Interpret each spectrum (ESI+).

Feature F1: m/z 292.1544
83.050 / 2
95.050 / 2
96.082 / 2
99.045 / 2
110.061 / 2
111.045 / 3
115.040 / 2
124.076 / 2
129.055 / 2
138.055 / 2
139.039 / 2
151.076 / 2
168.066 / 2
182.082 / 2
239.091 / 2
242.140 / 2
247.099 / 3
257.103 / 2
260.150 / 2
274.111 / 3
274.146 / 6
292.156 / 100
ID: Losses from the precursor: H2O to 274.146. The ion is C16H22NO4+. Confidence 0.96. It comes off at 1.9 min.

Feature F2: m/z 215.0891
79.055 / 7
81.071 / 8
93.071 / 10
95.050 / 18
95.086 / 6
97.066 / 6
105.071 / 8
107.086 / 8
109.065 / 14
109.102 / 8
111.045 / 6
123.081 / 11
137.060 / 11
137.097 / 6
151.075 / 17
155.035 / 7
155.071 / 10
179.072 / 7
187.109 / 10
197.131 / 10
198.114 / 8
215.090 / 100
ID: Ion formula probably C8H16NaO5+. A better scan would help confirm this. Confidence 0.75. It comes off at 1.9 min.

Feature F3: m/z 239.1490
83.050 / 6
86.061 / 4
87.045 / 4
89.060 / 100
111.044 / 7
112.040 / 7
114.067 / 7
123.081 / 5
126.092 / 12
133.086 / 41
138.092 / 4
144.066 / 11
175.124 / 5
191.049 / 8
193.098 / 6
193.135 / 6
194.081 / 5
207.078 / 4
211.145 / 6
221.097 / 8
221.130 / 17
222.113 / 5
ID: By mass alone: 133.086 C6H13O3+, 126.092 C7H12NO+, 89.060 C4H9O2+. It comes off at 2.0 min.

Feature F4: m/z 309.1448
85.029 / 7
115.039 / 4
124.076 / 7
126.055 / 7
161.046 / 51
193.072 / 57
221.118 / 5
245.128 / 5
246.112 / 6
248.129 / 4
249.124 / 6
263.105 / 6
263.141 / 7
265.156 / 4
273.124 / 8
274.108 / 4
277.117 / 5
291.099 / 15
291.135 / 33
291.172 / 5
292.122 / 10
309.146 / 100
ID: Losses from the precursor: H2O to 291.135, 2 H2O to 273.124, CH2O2 to 263.141, C2H4O2 to 249.124. The ion is C15H21N2O5+. A better scan would help confirm this. Confidence 0.94. It comes off at 2.0 min.

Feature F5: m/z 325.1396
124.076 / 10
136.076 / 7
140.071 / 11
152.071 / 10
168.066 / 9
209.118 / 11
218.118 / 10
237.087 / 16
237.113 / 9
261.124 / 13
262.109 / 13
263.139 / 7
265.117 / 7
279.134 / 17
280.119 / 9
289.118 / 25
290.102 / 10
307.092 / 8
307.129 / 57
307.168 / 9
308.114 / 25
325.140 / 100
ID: Losses from the precursor: NH3 to 308.114, H2O to 307.129, CH2O2 to 279.134, CH2O2 + H2O to 261.124. C15H21N2O6+; most likely C15H20N2O6 as [M+H]+. No structure assigned. Confidence 0.87. It comes off at 2.0 min.

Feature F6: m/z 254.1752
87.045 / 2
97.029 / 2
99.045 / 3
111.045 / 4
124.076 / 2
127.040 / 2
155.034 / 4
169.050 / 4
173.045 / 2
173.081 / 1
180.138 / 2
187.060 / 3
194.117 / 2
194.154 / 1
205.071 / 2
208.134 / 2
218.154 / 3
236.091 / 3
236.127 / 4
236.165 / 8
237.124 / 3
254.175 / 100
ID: Losses from the precursor: H2O to 236.165, 2 H2O to 218.154, C2H6O to 208.134, C2H4O2 to 194.154. By mass alone: 111.045 C6H7O2+, 99.045 C5H7O2+, 97.029 C5H5O2+. It comes off at 2.0 min.

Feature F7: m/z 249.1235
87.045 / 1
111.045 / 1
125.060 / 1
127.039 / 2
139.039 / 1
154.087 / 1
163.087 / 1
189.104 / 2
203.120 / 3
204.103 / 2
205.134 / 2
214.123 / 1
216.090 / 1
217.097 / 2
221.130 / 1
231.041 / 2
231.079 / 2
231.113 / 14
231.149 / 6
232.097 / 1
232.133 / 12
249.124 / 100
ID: Losses from the precursor: H2O to 231.113, CH4O to 217.097, CO2 to 205.134, CH2O2 to 203.120. The ion is C13H17N2O3+. It comes off at 2.0 min.

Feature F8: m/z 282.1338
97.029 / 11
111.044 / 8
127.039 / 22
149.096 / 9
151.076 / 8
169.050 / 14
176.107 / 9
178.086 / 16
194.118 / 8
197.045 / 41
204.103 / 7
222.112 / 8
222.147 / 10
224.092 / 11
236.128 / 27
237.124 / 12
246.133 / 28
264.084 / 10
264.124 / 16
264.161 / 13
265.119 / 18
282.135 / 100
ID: Losses from the precursor: H2O to 264.124, CH2O2 to 236.128. Tentatively CC(=O)CC(C)NC(Cc1ccc(O)c(O)c1)C(=O)O or a related isomer (C14H19NO5, [M+H]+). Confidence 0.69. It comes off at 2.1 min.

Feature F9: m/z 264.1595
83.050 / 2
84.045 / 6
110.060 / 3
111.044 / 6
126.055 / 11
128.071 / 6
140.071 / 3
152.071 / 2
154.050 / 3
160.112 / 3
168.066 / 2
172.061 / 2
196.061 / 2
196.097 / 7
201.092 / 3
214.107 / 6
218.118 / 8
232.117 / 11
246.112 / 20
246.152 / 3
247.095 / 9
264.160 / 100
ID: Losses from the precursor: C2H6O to 218.118, C5H8 to 196.097. Ion formula probably C15H22NO3+. A better scan would help confirm this. Confidence 0.87. It comes off at 2.1 min.

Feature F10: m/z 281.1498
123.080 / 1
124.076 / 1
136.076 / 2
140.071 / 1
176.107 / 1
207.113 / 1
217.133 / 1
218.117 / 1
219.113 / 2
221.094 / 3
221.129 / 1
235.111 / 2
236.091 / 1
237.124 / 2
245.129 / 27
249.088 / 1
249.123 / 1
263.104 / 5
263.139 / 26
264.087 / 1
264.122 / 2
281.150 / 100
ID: Losses from the precursor: 2 H2O to 245.129. Fragments: 245.129 C14H17N2O2+, 221.094 C11H13N2O3+, 219.113 C12H15N2O2+, 136.076 C8H10NO+. The ion is C14H21N2O4+. It comes off at 2.1 min.

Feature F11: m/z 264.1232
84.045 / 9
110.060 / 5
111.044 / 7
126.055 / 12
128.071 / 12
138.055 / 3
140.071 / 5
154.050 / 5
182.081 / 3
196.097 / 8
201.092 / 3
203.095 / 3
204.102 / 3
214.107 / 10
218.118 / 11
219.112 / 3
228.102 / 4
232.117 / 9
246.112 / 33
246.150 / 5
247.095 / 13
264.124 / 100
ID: Losses from the precursor: CH2O2 to 218.118. The ion is C14H18NO4+. Confidence 1.00. It comes off at 2.1 min.

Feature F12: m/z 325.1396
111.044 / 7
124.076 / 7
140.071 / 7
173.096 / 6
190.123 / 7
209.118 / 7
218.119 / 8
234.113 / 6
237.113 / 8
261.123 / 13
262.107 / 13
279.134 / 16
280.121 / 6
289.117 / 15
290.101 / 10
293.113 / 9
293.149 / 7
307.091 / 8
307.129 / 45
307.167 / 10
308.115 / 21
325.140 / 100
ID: Losses from the precursor: H2O to 307.129, CH4O to 293.113, CH2O2 to 279.134. Fragment formulas: 307.129 C15H19N2O5+, 293.113 C14H17N2O5+, 279.134 C14H19N2O4+, 237.113 C13H17O4+, 218.119 C13H16NO2+, 140.071 C7H10NO2+. C15H21N2O6+; most likely C15H20N2O6 as [M+H]+. No structure assigned. Confidence 0.86. It comes off at 2.1 min.

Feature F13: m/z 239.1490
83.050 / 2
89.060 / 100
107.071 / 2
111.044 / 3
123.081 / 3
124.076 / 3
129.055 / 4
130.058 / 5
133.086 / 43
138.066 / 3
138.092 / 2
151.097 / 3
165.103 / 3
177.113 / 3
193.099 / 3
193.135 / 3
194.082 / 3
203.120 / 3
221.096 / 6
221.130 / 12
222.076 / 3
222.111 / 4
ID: Likely pentaethylene glycol, OCCOCCOCCOCCOCCO (C10H22O6, [M+H]+). Confidence 0.76. It comes off at 2.2 min.
Ranked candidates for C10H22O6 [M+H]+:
pentaethylene glycol, OCCOCCOCCOCCOCCO 76%
something else 24%

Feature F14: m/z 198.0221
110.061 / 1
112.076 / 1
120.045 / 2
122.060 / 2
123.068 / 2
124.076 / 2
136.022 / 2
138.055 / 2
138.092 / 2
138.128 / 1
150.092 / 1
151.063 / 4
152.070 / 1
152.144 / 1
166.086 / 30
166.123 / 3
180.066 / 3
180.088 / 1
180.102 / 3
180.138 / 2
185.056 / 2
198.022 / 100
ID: By mass alone: 138.055 C7H8NO2+, 122.060 C7H8NO+. It comes off at 2.2 min.

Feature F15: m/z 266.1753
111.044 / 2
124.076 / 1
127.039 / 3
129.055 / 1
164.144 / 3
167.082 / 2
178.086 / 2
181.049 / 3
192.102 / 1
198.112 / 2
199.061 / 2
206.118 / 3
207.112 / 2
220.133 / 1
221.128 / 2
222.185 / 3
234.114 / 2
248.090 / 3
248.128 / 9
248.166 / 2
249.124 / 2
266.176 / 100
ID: Losses from the precursor: H2O to 248.166, CO2 to 222.185, C2H6O to 220.133. Peaks explained: 222.185 C14H24NO+, 206.118 C12H16NO2+, 164.144 C11H18N+, 127.039 C6H7O3+. Ion formula probably C15H24NO3+. It comes off at 2.2 min.

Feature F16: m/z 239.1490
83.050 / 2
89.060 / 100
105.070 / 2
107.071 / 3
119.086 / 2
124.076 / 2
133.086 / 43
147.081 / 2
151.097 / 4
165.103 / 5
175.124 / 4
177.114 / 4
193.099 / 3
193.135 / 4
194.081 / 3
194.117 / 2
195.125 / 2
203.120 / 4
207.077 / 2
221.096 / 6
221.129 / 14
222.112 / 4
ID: Likely pentaethylene glycol, OCCOCCOCCOCCOCCO (C10H22O6, [M+H]+). Confidence 0.77. It comes off at 2.3 min.
Ranked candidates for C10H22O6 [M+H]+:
pentaethylene glycol, OCCOCCOCCOCCOCCO 77%
something else 23%

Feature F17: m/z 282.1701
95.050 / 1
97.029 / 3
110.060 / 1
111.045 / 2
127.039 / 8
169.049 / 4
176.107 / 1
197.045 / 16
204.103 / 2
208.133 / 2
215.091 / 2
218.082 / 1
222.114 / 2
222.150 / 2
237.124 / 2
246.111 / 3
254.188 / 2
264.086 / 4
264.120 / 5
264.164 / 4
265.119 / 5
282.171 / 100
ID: Losses from the precursor: C2H4O2 to 222.150. Fragments: 169.049 C8H9O4+, 127.039 C6H7O3+. The ion is C15H24NO4+. It comes off at 2.3 min.

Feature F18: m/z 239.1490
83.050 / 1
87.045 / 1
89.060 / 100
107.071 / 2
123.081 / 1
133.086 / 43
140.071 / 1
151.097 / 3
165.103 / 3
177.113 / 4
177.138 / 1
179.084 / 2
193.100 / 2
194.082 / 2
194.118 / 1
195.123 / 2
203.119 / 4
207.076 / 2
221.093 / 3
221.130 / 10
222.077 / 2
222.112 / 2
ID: Likely pentaethylene glycol, OCCOCCOCCOCCOCCO (C10H22O6, [M+H]+). Class: Organooxygen compounds. Confidence 0.82. It comes off at 2.4 min.
Ranked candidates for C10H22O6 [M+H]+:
pentaethylene glycol, OCCOCCOCCOCCOCCO 82%
something else 18%

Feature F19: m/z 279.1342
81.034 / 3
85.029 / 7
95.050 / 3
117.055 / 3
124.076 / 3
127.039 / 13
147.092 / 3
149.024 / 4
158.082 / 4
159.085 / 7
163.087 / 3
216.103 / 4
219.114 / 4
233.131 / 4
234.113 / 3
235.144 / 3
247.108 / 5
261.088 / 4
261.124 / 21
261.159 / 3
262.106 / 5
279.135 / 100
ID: Losses from the precursor: H2O to 261.124, CH4O to 247.108, CH3NO to 234.113, C2H4O2 to 219.114. Ion formula probably C14H19N2O4+. Confidence 0.79. It comes off at 2.5 min.

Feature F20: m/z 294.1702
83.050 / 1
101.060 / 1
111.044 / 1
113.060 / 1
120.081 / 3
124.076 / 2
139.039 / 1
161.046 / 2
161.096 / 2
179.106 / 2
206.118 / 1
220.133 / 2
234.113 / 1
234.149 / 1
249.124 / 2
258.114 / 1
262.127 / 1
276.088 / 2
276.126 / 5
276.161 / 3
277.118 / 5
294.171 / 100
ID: Losses from the precursor: H2O to 276.161, C2H4O2 to 234.149. Ion formula probably C16H24NO4+. Confidence 0.81. It comes off at 2.5 min.

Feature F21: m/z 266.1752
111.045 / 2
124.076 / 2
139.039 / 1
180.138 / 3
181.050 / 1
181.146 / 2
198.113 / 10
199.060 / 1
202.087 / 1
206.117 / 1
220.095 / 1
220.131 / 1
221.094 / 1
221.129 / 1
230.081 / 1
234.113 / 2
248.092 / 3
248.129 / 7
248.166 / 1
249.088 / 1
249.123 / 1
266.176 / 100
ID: Losses from the precursor: H2O to 248.166, C5H8 to 198.113. Fragments: 198.113 C10H16NO3+, 180.138 C11H18NO+, 111.045 C6H7O2+. Ion formula probably C15H24NO3+. It comes off at 2.5 min.

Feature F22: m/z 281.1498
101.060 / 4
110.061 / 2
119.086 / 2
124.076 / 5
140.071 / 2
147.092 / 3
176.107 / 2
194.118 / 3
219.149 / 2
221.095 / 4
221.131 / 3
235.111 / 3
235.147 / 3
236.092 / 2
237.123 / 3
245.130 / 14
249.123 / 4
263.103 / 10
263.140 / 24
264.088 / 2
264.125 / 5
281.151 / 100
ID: Losses from the precursor: H2O to 263.140, 2 H2O to 245.130, C2H7N to 236.092. Ion formula probably C14H21N2O4+. Confidence 0.90. It comes off at 2.5 min.

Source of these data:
Source given for the study: environmental samples
Instrument: Q Exactive
Run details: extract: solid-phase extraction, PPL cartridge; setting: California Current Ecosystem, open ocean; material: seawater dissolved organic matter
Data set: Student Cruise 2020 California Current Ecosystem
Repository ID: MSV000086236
